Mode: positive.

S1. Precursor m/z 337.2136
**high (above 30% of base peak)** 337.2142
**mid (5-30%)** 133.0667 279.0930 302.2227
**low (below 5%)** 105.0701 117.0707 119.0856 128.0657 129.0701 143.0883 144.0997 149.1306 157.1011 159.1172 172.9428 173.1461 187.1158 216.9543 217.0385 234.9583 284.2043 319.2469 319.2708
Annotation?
Tentative composition C18H34KO3+. Another ion of the same compound would help confirm this. RT 61 s.

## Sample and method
Source: Rattus norvegicus
Study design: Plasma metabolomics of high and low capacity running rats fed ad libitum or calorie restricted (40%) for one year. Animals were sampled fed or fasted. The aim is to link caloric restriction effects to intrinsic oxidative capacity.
Run details: genotype: low capacity runner; feeding state: Fed; treatment: caloric restriction 40%; method: reversed phase LC-QTOF; material: plasma; time: 52 weeks of diet
Title: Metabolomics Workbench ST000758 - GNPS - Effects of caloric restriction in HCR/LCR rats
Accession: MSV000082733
